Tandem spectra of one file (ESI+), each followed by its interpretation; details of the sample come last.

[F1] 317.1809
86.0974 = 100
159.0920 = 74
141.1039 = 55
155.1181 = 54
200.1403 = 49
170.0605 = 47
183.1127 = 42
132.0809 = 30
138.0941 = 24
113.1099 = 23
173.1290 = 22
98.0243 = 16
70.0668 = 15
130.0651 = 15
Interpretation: The ion at 159.0920 would be the monomer if this is a proton-bound dimer. Fragments with one fitting formula: 159.0920 C10H11N2+, 98.0243 C4H4NO2+, 86.0974 C5H12N+. Possible markers: 159.0920 (tryptophan immonium), 86.0974 (leucine or isoleucine immonium). tR 0.8 min.

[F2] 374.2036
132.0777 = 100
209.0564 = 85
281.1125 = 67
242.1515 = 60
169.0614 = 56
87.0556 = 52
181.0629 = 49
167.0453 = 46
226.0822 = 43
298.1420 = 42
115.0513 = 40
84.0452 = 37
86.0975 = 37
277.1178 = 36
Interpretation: Fragments with one fitting formula: 87.0556 C3H7N2O+, 86.0975 C5H12N+, 84.0452 C4H6NO+. Possible markers: 84.0452 (glutamate or glutamine fragment). tR 0.9 min.

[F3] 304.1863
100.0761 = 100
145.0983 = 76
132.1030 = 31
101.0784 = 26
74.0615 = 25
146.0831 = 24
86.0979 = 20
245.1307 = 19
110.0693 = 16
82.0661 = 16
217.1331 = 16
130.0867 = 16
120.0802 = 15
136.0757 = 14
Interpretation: Best ion formula, uncertain: C13H26N3O5+. A better scan would help confirm this. tR 1.6 min.

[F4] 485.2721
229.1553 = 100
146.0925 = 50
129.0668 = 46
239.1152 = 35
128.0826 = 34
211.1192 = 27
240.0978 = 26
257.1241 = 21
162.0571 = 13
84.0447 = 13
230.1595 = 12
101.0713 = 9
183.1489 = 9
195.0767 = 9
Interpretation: Fragments with one fitting formula: 146.0925 C5H12N3O2+, 101.0713 C4H9N2O+, 84.0447 C4H6NO+. tR 2.3 min.

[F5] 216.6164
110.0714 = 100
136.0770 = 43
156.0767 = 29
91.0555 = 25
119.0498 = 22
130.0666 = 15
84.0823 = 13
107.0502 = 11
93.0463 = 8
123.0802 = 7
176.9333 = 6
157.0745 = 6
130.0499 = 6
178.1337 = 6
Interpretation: Not annotated. tR 1.0 min.

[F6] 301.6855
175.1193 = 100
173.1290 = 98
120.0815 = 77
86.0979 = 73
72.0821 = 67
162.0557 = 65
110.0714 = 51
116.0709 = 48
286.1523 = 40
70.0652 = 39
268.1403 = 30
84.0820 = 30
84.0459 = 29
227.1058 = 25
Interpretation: Fragments with one fitting formula: 86.0979 C5H12N+, 84.0820 C5H10N+, 84.0459 C4H6NO+, 72.0821 C4H10N+, 70.0652 C4H8N+. Possible markers: 86.0979 (leucine or isoleucine immonium), 84.0820 (lysine or pipecolate immonium), 84.0459 (glutamate or glutamine fragment). tR 2.4 min.

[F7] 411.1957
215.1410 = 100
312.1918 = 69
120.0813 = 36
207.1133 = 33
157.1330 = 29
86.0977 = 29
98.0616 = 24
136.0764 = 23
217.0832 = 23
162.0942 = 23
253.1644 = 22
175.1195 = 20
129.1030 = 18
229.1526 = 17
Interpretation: Fragments with one fitting formula: 120.0813 C8H10N+, 98.0616 C5H8NO+, 86.0977 C5H12N+. Possible markers: 120.0813 (phenylalanine immonium), 86.0977 (leucine or isoleucine immonium). tR 2.5 min.

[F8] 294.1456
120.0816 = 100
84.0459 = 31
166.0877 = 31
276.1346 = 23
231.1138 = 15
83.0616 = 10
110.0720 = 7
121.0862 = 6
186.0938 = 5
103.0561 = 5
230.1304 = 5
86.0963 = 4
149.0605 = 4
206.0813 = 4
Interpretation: Losses from the precursor: H2O to 276.1346. [M+H]+ of C14H19N3O4; probably Gln-Phe, NC(=O)CCC(N)C(=O)NC(Cc1ccccc1)C(=O)O or a near isomer. Class: Carboxylic acids and derivatives. tR 1.3 min.
Candidates for C14H19N3O4 [M+H]+, with the chance of each: Gln-Phe, NC(=O)CCC(N)C(=O)NC(Cc1ccccc1)C(=O)O: 74% | other: 26%

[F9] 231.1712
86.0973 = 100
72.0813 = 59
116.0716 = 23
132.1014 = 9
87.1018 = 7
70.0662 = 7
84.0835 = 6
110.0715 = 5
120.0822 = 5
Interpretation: Main product ions: 86.0973 C5H12N+, 72.0813 C4H10N+. [M+H]+ of C11H22N2O3; a weak lead is H-Ile-Val-OH, CCC(C)C(N)C(=O)NC(C(=O)O)C(C)C or something close to it. Class: Carboxylic acids and derivatives. tR 1.3 min.
Candidates for C11H22N2O3 [M+H]+, with the chance of each: H-Ile-Val-OH, CCC(C)C(N)C(=O)NC(C(=O)O)C(C)C: 11% | Leucylvaline, CC(C)CC(N)C(=O)NC(C(=O)O)C(C)C: 9% | other: 80%

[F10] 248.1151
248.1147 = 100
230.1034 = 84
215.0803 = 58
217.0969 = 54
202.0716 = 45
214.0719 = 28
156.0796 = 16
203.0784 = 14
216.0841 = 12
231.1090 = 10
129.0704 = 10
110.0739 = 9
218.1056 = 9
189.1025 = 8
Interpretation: Losses from the precursor: CH2O to 218.1056. C11H14N5O2+; most likely C11H13N5O2 as [M+H]+. No structure assigned. tR 1.9 min.
Candidates for C11H13N5O2 [M+H]+, with the chance of each: CC(CO)c1cn2c3nc[nH]c3c(=O)n(C)c2n1 (in silico): 14% | other: 86%

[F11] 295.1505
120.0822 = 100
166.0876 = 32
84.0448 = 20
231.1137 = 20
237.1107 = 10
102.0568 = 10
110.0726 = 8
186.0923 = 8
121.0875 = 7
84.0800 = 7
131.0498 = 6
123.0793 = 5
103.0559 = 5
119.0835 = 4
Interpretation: Fragments with one fitting formula: 120.0822 C8H10N+, 84.0448 C4H6NO+. Possible markers: 120.0822 (phenylalanine immonium), 84.0448 (glutamate or glutamine fragment). Candidate ion formulas, none certain: C11H23N2O7+ 0.30. tR 1.5 min.

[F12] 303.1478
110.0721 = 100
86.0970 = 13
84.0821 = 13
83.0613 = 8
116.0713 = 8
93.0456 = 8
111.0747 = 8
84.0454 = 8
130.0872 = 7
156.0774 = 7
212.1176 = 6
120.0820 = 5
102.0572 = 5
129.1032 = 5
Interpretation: Best ion formula, uncertain: C15H19N4O3+. A better scan would help confirm this. tR 0.5 min.

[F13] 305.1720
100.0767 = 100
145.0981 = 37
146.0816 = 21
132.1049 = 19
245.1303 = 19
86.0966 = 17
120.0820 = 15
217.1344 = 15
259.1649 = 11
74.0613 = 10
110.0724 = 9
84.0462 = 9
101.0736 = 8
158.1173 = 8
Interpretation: C13H25N2O6+; most likely C13H24N2O6 as [M+H]+. No structure assigned. tR 1.6 min.

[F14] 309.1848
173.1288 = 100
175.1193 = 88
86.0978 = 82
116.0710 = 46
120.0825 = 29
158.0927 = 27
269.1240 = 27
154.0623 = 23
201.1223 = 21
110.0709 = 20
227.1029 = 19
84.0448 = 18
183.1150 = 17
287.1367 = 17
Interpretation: Fragments with one fitting formula: 120.0825 C8H10N+, 116.0710 C5H10NO2+, 86.0978 C5H12N+, 84.0448 C4H6NO+. Possible markers: 120.0825 (phenylalanine immonium), 86.0978 (leucine or isoleucine immonium), 84.0448 (glutamate or glutamine fragment). tR 2.4 min.

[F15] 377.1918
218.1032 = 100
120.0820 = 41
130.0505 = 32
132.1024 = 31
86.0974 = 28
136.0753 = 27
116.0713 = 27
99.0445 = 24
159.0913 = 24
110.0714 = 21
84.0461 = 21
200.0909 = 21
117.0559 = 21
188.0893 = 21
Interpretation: C16H29N2O8+; most likely C16H28N2O8 as [M+H]+. No structure assigned. A better scan would help confirm this. tR 2.6 min.

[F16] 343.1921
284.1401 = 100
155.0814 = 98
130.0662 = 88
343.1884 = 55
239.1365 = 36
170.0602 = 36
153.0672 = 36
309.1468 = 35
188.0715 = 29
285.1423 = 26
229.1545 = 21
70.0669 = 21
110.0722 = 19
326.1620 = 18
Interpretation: Fragments with one fitting formula: 130.0662 C9H8N+. Possible markers: 130.0662 (indole methylene). tR 1.8 min.

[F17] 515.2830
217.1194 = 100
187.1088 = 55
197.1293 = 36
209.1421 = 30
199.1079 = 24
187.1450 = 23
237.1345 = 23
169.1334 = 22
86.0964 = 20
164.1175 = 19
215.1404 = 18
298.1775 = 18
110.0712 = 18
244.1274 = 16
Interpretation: C22H39N6O8+; most likely C22H38N6O8 as [M+H]+. No structure assigned. A better scan would help confirm this. tR 2.5 min.
Candidates for C22H38N6O8 [M+H]+, with the chance of each: CC(C)CC(NC(=O)C(C)N)C(=O)NC(C(=O)NC(CC(N)=O)C(=O)N1CCCC1C(=O)O)C(C)O (in silico): 12% | other: 88%

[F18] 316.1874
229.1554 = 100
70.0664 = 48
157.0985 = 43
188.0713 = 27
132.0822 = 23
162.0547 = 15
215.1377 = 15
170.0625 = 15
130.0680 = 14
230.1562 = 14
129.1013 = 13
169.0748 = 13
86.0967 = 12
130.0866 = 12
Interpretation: C14H26N3O5+; most likely C14H25N3O5 as [M+H]+. No structure assigned. tR 2.2 min.
Candidates for C14H25N3O5 [M+H]+, with the chance of each: Ser-Pro-Ile, CCC(C)C(NC(=O)C1CCCN1C(=O)C(N)CO)C(=O)O: 38% | Ser-Pro-Leu, CC(C)CC(NC(=O)C1CCCN1C(=O)C(N)CO)C(=O)O: 11% | other: 51%

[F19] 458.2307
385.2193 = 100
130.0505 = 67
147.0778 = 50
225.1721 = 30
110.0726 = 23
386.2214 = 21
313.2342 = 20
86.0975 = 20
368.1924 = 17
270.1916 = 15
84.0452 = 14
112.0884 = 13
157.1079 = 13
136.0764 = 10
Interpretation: Fragments with one fitting formula: 130.0505 C5H8NO3+, 86.0975 C5H12N+, 84.0452 C4H6NO+. Possible markers: 86.0975 (leucine or isoleucine immonium). tR 2.6 min.

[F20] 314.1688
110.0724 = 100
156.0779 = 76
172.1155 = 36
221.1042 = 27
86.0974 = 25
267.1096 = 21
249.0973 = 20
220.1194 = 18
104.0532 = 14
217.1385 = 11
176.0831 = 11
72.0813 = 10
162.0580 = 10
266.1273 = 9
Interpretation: Fragments with one fitting formula: 86.0974 C5H12N+, 72.0813 C4H10N+. Possible markers: 86.0974 (leucine or isoleucine immonium). tR 2.4 min.

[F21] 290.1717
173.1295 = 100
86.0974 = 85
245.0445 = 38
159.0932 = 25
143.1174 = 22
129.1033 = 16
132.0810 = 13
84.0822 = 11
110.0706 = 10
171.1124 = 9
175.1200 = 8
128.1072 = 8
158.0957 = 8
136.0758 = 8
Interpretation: Best ion formula, uncertain: C12H24N3O5+. tR 0.9 min.

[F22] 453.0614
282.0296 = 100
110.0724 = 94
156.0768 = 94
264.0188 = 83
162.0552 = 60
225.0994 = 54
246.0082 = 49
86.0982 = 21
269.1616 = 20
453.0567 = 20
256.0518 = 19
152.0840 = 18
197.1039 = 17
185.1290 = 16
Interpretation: Unknown. tR 2.4 min.

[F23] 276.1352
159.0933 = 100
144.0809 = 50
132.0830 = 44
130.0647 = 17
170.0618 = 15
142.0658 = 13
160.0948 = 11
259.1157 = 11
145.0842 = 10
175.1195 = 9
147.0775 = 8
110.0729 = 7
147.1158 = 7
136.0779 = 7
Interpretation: [M+H]+ of C14H17N3O3; a weak lead is tryptophylalanine, CC(NC(=O)C(N)Cc1c[nH]c2ccccc12)C(=O)O or something close to it. Class: Carboxylic acids and derivatives. tR 1.7 min.
Candidates for C14H17N3O3 [M+H]+, with the chance of each: tryptophylalanine, CC(NC(=O)C(N)Cc1c[nH]c2ccccc12)C(=O)O: 67% | other: 33%

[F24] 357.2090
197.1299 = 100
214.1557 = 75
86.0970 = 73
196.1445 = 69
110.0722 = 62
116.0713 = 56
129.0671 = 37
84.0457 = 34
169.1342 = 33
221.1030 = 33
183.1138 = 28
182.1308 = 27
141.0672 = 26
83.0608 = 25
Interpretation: Fragments with one fitting formula: 116.0713 C5H10NO2+, 86.0970 C5H12N+, 84.0457 C4H6NO+, 83.0608 C4H7N2+. Possible markers: 86.0970 (leucine or isoleucine immonium), 84.0457 (glutamate or glutamine fragment). tR 2.6 min.

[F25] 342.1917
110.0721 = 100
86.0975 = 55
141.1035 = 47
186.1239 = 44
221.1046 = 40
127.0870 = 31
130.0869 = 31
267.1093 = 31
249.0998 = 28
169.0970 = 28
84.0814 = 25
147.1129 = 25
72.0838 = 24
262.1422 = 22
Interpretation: Fragments with one fitting formula: 147.1129 C6H15N2O2+, 86.0975 C5H12N+, 84.0814 C5H10N+. Possible markers: 86.0975 (leucine or isoleucine immonium), 84.0814 (lysine or pipecolate immonium). tR 2.6 min.

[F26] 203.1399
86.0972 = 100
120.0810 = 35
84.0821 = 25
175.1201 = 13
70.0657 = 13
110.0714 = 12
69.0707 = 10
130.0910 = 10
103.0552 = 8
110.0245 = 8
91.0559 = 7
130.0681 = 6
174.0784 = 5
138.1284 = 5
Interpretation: C9H19N2O3+; most likely C9H18N2O3 as [M+H]+. No structure assigned. Class: Carboxylic acids and derivatives. tR 0.4 min.

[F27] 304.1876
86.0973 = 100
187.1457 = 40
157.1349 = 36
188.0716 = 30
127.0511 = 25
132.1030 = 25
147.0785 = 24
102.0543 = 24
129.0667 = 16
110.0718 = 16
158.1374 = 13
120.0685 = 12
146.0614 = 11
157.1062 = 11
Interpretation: Best ion formula, uncertain: C13H26N3O5+. tR 0.9 min.
Candidates for C13H25N3O5 [M+H]+, with the chance of each: Ala-Leu-Thr, CC(C)CC(NC(=O)C(C)N)C(=O)NC(C(=O)O)C(C)O: 15% | Ala-Thr-Leu, CC(C)CC(NC(=O)C(NC(=O)C(C)N)C(C)O)C(=O)O: 3% | Ala-Thr-Ile, CCC(C)C(NC(=O)C(NC(=O)C(C)N)C(C)O)C(=O)O: 3% | other: 79%

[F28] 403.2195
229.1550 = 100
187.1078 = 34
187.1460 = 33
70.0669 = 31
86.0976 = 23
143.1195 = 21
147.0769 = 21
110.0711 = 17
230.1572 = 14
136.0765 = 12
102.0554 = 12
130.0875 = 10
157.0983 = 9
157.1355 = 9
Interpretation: Best ion formula, uncertain: C17H31N4O7+. tR 2.5 min.
Candidates for C17H30N4O7 [M+H]+, with the chance of each: CCC(C)C(NC(=O)C1CCCN1C(=O)C(CO)NC(=O)C(N)CO)C(=O)O (in silico): 12% | other: 88%

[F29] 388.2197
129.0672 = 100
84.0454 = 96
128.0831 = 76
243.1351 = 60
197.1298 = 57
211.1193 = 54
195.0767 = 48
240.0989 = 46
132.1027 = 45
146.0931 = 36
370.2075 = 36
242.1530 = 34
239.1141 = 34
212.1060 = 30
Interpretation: [M+H]+ of C16H29N5O6; a weak lead is Gln-Gln-Ile, CCC(C)C(NC(=O)C(CCC(N)=O)NC(=O)C(N)CCC(N)=O)C(=O)O or something close to it. tR 1.2 min.
Candidates for C16H29N5O6 [M+H]+, with the chance of each: Gln-Gln-Leu, CC(C)CC(NC(=O)C(CCC(N)=O)NC(=O)C(N)CCC(N)=O)C(=O)O: 28% | Gln-Gln-Ile, CCC(C)C(NC(=O)C(CCC(N)=O)NC(=O)C(N)CCC(N)=O)C(=O)O: 15% | other: 57%

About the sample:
Organism: Mus musculus
MS platform: maXis
Preparation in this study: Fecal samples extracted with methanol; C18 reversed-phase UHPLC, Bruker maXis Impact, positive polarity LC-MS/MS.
This injection: material: feces; extract: methanol; method: C18 RP-UHPLC, positive mode, maXis Impact
Dataset: SEED Mouse Fecal
Accession: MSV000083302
